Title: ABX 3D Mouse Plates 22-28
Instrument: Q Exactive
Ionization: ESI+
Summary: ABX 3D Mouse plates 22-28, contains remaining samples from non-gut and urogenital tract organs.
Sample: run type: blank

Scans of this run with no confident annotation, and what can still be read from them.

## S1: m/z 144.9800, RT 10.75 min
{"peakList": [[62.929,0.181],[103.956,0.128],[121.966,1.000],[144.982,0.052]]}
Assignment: Likely inorganic or metal-containing ion. This scan alone may not settle the call. Estimated probability 0.76.

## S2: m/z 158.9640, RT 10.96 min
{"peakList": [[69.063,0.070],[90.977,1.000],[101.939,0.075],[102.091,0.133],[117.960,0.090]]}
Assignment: Likely inorganic or metal-containing ion. Estimated probability 0.65.

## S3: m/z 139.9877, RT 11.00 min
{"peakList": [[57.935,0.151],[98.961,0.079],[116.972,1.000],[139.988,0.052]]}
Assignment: Likely inorganic or metal-containing ion. Estimated probability 0.80.

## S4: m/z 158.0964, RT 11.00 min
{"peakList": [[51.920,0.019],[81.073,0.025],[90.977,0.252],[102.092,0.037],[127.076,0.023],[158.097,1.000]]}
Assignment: Likely inorganic or metal-containing ion. This scan alone may not settle the call. Estimated probability 0.77.

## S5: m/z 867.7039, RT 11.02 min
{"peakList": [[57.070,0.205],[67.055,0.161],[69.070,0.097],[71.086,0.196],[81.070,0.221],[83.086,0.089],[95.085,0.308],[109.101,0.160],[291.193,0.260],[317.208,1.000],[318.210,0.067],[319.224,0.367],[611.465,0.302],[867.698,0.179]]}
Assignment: Tentative composition C53H96NaO7+.

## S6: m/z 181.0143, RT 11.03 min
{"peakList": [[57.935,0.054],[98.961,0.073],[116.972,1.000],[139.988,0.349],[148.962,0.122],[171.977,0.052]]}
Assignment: Likely inorganic or metal-containing ion. Estimated probability 0.80.

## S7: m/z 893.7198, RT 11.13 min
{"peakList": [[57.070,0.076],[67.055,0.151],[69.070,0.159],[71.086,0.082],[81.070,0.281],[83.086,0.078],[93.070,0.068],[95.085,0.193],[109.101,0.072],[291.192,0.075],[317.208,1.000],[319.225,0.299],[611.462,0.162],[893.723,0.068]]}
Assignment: Tentative composition C55H98NaO7+.

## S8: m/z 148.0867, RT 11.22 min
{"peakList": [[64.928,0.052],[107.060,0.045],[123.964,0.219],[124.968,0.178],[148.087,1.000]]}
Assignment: Tentative composition C8H10N3+.

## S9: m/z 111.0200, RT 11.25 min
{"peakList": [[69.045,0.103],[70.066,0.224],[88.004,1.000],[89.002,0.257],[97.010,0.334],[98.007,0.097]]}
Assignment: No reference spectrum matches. No formula scored well.

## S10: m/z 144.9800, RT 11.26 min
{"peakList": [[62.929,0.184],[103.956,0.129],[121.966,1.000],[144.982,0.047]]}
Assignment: Likely inorganic or metal-containing ion. This scan alone may not settle the call. Estimated probability 0.78.

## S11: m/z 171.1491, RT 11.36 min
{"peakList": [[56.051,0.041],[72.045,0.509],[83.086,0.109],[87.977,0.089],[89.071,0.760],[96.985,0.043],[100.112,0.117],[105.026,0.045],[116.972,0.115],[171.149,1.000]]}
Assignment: Peaks explained: 100.112 C6H14N+, 89.071 C3H9N2O+, 83.086 C6H11+, 72.045 C3H6NO+. C9H19N2O+; most likely C9H18N2O as [M+H]+. No structure assigned. Estimated probability 0.87.
Ranked candidates for C9H18N2O [M+H]+: 3-Cyclohexyl-1,1-dimethylurea, CN(C)C(=O)NC1CCCCC1, p=0.19; other, p=0.81

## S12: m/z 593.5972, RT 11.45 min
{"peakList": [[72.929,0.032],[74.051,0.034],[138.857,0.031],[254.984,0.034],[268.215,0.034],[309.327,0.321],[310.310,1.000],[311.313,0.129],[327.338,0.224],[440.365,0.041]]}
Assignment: Fragments: 327.338 C20H43N2O+, 310.310 C20H40NO+, 309.327 C20H41N2+. [M+H]+ of C38H76N2O2; probably CCCCCCCCCCCCCCCCCC(=O)NCCNC(=O)CCCCCCCCCCCCCCCCC or a near isomer. Likely class: Fatty Acyls. Estimated probability 0.75.
Ranked candidates for C38H76N2O2 [M+H]+: CCCCCCCCCCCCCCCCCC(=O)NCCNC(=O)CCCCCCCCCCCCCCCCC, p=0.75; other, p=0.25

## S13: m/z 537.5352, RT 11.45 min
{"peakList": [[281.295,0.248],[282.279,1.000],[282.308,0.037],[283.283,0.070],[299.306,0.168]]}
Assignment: Peaks explained: 299.306 C18H39N2O+, 282.279 C18H36NO+, 281.295 C18H37N2+. Tentatively N-[2-(hexadecanoylamino)ethyl]hexadecanamide, CCCCCCCCCCCCCCCC(=O)NCCNC(=O)CCCCCCCCCCCCCCC or a related isomer (C34H68N2O2, [M+H]+). Likely class: Fatty Acyls. Estimated probability 0.68.
Ranked candidates for C34H68N2O2 [M+H]+: N-[2-(hexadecanoylamino)ethyl]hexadecanamide, CCCCCCCCCCCCCCCC(=O)NCCNC(=O)CCCCCCCCCCCCCCC, p=0.68; other, p=0.32

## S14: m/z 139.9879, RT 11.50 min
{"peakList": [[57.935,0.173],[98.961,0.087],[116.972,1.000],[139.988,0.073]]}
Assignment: Reads as nickel adduct ion (NiC4H6N2+). Estimated probability 0.60.

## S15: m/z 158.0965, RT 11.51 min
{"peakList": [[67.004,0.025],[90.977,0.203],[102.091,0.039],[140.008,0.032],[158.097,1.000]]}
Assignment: Likely inorganic or metal-containing ion. This scan alone may not settle the call. Estimated probability 0.75.
